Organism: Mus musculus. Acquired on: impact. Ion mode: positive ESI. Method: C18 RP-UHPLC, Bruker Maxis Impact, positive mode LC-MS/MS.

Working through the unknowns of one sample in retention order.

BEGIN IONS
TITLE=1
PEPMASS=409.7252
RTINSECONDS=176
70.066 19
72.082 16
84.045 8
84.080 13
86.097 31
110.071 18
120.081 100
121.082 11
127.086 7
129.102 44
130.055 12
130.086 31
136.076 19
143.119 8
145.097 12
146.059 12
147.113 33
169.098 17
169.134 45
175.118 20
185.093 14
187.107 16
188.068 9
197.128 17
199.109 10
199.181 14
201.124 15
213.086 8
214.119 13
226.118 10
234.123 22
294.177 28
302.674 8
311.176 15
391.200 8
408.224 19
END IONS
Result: Small ions: 147.113 C6H15N2O2+, 145.097 C6H13N2O2+, 143.119 C7H15N2O+, 120.081 C8H10N+, 110.071 C5H8N3+, 86.097 C5H12N+, 84.080 C5H10N+, 84.045 C4H6NO+, 70.066 C4H8N+. Commonly read as 120.081 (phenylalanine immonium), 110.071 (histidine immonium), 86.097 (leucine or isoleucine immonium), though other structures fit.

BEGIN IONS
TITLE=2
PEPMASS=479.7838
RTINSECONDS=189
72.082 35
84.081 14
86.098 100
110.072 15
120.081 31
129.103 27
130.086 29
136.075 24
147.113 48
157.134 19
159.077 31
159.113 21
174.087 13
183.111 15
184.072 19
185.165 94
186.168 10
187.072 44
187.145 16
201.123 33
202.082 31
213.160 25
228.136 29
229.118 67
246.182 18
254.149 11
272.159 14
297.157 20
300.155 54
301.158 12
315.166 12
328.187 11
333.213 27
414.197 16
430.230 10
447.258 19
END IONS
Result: Small ions: 147.113 C6H15N2O2+, 120.081 C8H10N+, 84.081 C5H10N+, 72.082 C4H10N+. Commonly read as 120.081 (phenylalanine immonium), though other structures fit.

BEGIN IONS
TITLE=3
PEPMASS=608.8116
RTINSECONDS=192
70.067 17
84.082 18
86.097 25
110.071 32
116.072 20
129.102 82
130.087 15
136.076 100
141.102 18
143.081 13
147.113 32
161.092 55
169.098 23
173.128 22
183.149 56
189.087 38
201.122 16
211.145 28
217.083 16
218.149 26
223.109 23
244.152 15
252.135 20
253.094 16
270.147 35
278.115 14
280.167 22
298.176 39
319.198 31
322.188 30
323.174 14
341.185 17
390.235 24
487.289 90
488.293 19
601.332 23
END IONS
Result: Small ions: 130.087 C6H12NO2+, 116.072 C5H10NO2+, 110.071 C5H8N3+, 86.097 C5H12N+, 84.082 C5H10N+. Commonly read as 110.071 (histidine immonium), 86.097 (leucine or isoleucine immonium), 84.082 (lysine or pipecolate immonium), though other structures fit.

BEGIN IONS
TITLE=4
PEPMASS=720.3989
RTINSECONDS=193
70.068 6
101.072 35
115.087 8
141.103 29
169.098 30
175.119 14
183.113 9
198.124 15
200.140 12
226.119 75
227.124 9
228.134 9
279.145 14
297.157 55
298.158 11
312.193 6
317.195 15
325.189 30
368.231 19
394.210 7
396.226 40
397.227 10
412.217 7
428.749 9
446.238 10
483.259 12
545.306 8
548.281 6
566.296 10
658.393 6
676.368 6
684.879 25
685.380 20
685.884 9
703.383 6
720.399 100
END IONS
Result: Small ions: 115.087 C5H11N2O+, 101.072 C4H9N2O+.

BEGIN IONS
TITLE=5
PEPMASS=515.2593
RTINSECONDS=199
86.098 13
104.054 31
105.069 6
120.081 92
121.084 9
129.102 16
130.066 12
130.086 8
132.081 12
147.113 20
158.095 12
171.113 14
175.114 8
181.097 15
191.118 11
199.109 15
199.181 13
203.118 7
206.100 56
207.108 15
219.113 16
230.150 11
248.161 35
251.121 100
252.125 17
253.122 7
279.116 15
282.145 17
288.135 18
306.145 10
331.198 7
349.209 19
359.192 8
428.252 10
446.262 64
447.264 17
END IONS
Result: Tentative formulas, best first: C28H39N2O5S+, score 0.10. Small ions: 132.081 C9H10N+, 130.066 C9H8N+, 120.081 C8H10N+, 86.098 C5H12N+. Commonly read as 120.081 (phenylalanine immonium), though other structures fit.

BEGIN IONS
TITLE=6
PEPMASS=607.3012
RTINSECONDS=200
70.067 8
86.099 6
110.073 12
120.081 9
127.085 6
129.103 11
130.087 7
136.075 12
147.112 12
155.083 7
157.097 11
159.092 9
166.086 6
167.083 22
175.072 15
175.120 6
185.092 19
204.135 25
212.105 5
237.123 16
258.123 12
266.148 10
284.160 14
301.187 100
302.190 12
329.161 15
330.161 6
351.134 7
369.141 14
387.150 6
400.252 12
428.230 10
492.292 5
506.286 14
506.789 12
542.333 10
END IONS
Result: Small ions: 159.092 C10H11N2+, 130.087 C6H12NO2+, 120.081 C8H10N+.

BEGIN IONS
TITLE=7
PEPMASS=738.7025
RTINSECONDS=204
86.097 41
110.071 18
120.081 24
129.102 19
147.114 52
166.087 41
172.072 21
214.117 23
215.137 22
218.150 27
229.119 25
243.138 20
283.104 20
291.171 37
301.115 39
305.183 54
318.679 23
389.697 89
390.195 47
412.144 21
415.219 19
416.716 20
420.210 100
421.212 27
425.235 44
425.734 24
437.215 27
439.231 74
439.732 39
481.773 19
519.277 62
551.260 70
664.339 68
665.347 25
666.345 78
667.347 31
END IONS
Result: Small ions: 120.081 C8H10N+, 86.097 C5H12N+. Commonly read as 120.081 (phenylalanine immonium), 86.097 (leucine or isoleucine immonium), though other structures fit.

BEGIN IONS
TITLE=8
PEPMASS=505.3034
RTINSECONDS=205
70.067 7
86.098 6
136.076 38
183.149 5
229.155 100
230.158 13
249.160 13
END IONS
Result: [M+H]+ of C26H40N4O6; a weak lead is CCC(C)C(NC(=O)C1CCCN1C(=O)C(NC(=O)C(N)Cc1ccc(O)cc1)C(C)CC)C(=O)O or something close to it.
Annotated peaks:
249.160 = C14H21N2O2+
229.155 = C11H21N2O3+
183.149 = C10H19N2O+
136.076 = C8H10NO+
86.098 = C5H12N+

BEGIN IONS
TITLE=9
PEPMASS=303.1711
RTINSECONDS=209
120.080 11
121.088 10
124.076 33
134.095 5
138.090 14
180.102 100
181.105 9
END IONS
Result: Composition C17H23N2O3+; not identified further. A better scan would help confirm this.
Annotated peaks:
180.102 = C10H14NO2+
124.076 = C7H10NO+

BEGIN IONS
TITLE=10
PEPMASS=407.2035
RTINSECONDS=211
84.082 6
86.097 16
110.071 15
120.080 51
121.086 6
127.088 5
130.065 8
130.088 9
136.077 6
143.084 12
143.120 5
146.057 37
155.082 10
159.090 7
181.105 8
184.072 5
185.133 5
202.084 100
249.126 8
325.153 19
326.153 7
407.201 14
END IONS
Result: Small ions: 136.077 C8H10NO+, 130.065 C9H8N+, 110.071 C5H8N3+, 86.097 C5H12N+, 84.082 C5H10N+. Commonly read as 110.071 (histidine immonium), though other structures fit.

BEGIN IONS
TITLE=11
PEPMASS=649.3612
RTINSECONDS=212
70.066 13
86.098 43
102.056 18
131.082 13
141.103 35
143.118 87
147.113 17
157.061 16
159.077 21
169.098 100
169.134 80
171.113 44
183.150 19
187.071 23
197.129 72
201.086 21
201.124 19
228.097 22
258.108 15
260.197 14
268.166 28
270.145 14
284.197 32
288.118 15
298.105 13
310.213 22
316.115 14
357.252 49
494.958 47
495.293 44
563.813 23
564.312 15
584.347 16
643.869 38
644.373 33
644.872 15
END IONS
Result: Small ions: 157.061 C6H9N2O3+, 147.113 C6H15N2O2+, 102.056 C4H8NO2+, 86.098 C5H12N+, 70.066 C4H8N+. Commonly read as 86.098 (leucine or isoleucine immonium), though other structures fit.

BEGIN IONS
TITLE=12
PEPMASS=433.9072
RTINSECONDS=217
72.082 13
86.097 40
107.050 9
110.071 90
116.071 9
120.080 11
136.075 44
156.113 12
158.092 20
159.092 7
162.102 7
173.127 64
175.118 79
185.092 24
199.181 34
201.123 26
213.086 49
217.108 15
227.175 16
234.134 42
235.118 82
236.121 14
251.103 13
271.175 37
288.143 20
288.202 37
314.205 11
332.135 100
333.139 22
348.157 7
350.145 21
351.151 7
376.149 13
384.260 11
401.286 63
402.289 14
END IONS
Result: Small ions: 159.092 C10H11N2+, 158.092 C6H12N3O2+, 156.113 C7H14N3O+, 116.071 C5H10NO2+, 86.097 C5H12N+, 72.082 C4H10N+. Commonly read as 86.097 (leucine or isoleucine immonium), though other structures fit.

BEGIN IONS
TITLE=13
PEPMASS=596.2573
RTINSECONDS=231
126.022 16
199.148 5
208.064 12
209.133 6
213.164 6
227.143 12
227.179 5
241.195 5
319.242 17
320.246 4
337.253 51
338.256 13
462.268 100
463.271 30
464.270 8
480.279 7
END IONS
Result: [M+H]+ of C26H45NO10S2; a weak lead is 3-Sulfocholyltaurine, CC(CCC(=O)NCCS(=O)(=O)O)C1CCC2C3C(O)CC4CC(OS(=O)(=O)O)CCC4(C)C3CC(O)C12C or something close to it.
Structure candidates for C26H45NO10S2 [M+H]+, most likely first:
0.40 3-Sulfocholyltaurine, CC(CCC(=O)NCCS(=O)(=O)O)C1CCC2C3C(O)CC4CC(OS(=O)(=O)O)CCC4(C)C3CC(O)C12C
0.13 CC(CCC(=O)NCCS(=O)(=O)O)C1CCC2C3C(OS(=O)(=O)O)CC4CC(O)CCC4(C)C3CC(O)C12C
0.06 CC(CCC(=O)NCCS(=O)(=O)O)C1CCC2C3C(OS(=O)(=O)O)C(O)C4CC(O)CCC4(C)C3CCC12C
0.41 none of these
Annotated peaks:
480.279 = C22H42NO10+
464.270 = C22H42NO7S+
462.268 = C22H40NO9+
337.253 = C24H33O+
319.242 = C24H31+
241.195 = C18H25+
227.179 = C17H23+
227.143 = C16H19O+
213.164 = C16H21+
209.133 = C16H17+
208.064 = C7H14NO4S+
199.148 = C15H19+
126.022 = C2H8NO3S+

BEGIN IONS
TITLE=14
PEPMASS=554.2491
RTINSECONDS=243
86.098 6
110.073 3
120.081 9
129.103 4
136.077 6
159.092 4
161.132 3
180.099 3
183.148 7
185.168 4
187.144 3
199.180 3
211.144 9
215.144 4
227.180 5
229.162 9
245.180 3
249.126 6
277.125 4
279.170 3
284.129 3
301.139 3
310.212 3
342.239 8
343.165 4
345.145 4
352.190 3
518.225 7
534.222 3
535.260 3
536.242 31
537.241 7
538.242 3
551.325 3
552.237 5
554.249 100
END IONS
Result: Tentative formulas, best first: C28H31F3N7O2+, score 0.73; C27H37N3NaO8+, score 0.19; C27H35F3N3O6+, score 0.08. If right, neutral C28H30F3N7O2, [M+H]+. If C28H31F3N7O2+: fragments: 536.242 C28H29F3N7O+, 342.239 C18H28N7+, 284.129 C10H15FN7O2+, 277.125 C14H15F2N4+, 249.126 C11H14FN6+, 229.162 C13H22FO2+, 211.144 C11H19N2O2+, 199.180 C11H23N2O+, 187.144 C9H19N2O2+, 161.132 C12H17+, 129.103 C6H13N2O+, 120.081 C8H10N+. Mass differences fit 2 H2O to 518.225.

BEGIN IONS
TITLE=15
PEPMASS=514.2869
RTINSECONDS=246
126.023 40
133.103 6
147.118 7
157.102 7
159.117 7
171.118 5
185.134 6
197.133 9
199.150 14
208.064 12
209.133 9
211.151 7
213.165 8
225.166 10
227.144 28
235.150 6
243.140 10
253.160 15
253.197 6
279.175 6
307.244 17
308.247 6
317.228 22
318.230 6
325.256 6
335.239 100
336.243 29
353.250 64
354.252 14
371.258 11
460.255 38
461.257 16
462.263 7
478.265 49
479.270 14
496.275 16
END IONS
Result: Tentatively 7-oxo-taurodeoxycholate, CC(CCC(=O)NCCS(=O)(=O)O)C1CCC2C3C(=O)CC4CC(O)CCC4(C)C3CC(O)C12C (C26H43NO7S, [M+H]+). Class: Steroids and steroid derivatives.
Structure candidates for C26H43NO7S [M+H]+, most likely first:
0.70 7-oxo-taurodeoxycholate, CC(CCC(=O)NCCS(=O)(=O)O)C1CCC2C3C(=O)CC4CC(O)CCC4(C)C3CC(O)C12C
0.30 none of these
Annotated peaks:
496.275 = C26H42NO6S+ (loss of H2O)
478.265 = C26H40NO5S+ (loss of 2 H2O)
460.255 = C26H38NO4S+ (loss of 3 H2O)
371.258 = C24H35O3+
279.175 = C20H23O+
253.197 = C19H25+
253.160 = C18H21O+
243.140 = C16H19O2+
235.150 = C18H19+
227.144 = C16H19O+
225.166 = C17H21+
213.165 = C16H21+
209.133 = C16H17+
208.064 = C7H14NO4S+
199.150 = C15H19+
197.133 = C15H17+
171.118 = C13H15+
159.117 = C12H15+
157.102 = C12H13+
147.118 = C11H15+
133.103 = C10H13+
126.023 = C2H8NO3S+

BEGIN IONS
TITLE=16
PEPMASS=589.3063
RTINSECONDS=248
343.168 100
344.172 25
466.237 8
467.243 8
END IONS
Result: Tentatively C=CC1=C(C)C(CC2=NC(=Cc3[nH]c(CC4NC(=O)C(C)=C4CC)c(C)c3CCC(=O)O)C(CCC(=O)O)=C2C)NC1=O (C33H40N4O6, [M+H]+). Class: Tetrapyrroles and derivatives.
Structure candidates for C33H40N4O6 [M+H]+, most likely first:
0.58 C=CC1=C(C)C(CC2=NC(=Cc3[nH]c(CC4NC(=O)C(C)=C4CC)c(C)c3CCC(=O)O)C(CCC(=O)O)=C2C)NC1=O
0.42 none of these
Annotated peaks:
343.168 = C19H23N2O4+
